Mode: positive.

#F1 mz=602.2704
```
276.1441 | 100 <C12H22NO6+>;
584.2568 | 47 <C24H42NO15+>;
585.2836 | 36;
230.1402 | 33 <C11H20NO4+>;
602.2673 | 31 <C24H44NO16+ precursor>;
438.1945 | 29 <C18H32NO11+>;
586.2686 | 21;
230.1204 | 17;
439.2066 | 15;
136.0592 | 14 <C4H10NO4+>;
258.1302 | 12;
453.2663 | 11 <C21H41O10+>;
216.9848 | 11;
311.1213 | 10
```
Ion C24H44NO16+, likely [M+H]+ of C24H43NO16; structure open. This scan alone may not settle the call. It comes off at 0.8 min.

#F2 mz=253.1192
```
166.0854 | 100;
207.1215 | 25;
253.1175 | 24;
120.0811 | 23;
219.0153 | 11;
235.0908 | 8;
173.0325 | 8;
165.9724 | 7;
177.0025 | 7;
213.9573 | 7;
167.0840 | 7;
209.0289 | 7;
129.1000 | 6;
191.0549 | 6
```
Fragments with one fitting formula: 120.0811 C8H10N+. Commonly read as 120.0811 (phenylalanine immonium), though other structures fit. Formula candidates: C12H17N2O4+ (27% of fragment height). It comes off at 0.9 min.

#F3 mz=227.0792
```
116.0706 | 100 <C5H10NO2+>;
86.0963 | 24;
184.9706 | 15;
145.9299 | 7;
205.0096 | 7;
223.0246 | 7;
149.0123 | 6;
116.0360 | 5;
149.0588 | 5 <C9H9O2+>;
181.8979 | 5;
145.0383 | 5 <C6H6N2NaO+>;
201.0085 | 5;
192.0636 | 5;
126.9819 | 4
```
Tentative composition C11H12N2NaO2+. Another ion of the same compound would help confirm this. It comes off at 1.0 min.

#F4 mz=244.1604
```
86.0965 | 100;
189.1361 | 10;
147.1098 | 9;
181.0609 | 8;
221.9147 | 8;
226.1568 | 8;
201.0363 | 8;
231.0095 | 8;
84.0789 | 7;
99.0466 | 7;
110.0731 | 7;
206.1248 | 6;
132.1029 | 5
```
No confident match or formula. It comes off at 1.8 min.

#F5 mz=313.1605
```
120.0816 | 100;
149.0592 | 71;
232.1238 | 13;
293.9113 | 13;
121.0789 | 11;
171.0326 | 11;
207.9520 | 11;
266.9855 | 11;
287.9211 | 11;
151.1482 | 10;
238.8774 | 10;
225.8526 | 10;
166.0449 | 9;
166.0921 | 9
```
Fragments with one fitting formula: 151.1482 C11H19+, 120.0816 C8H10N+. Commonly read as 120.0816 (phenylalanine immonium), though other structures fit. It comes off at 2.7 min.

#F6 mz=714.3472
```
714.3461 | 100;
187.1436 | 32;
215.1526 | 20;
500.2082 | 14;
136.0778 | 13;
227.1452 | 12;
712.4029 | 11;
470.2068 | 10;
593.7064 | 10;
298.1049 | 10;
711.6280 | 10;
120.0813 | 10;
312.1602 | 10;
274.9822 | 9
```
Fragments with one fitting formula: 120.0813 C8H10N+. Commonly read as 120.0813 (phenylalanine immonium), though other structures fit. It comes off at 2.9 min.

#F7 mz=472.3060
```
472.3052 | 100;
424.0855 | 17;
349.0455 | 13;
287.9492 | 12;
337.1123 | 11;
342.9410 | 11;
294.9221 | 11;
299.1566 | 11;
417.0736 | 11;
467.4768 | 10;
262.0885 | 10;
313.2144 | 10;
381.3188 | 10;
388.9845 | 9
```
The ion is C26H43NNaO5+. Another ion of the same compound would help confirm this. It comes off at 4.7 min.

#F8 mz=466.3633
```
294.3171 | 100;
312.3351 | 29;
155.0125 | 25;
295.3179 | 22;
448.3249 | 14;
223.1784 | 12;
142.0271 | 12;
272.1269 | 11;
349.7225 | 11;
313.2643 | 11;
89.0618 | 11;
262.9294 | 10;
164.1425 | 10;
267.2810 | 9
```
Formula candidates: C26H48N3O4+ (51% of fragment height). It comes off at 7.3 min.

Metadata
Organism or sample type: Homo sapiens
MS platform: impact
Run details: material: feces; method: C18 reverse phase, ESI positive, Maxis Impact HD; extract: ethanol-water (9:1); time: day 6; clinical group: healthy
Dataset: Malawi Legume Study
Keywords: Stool, metabolomics
Accession: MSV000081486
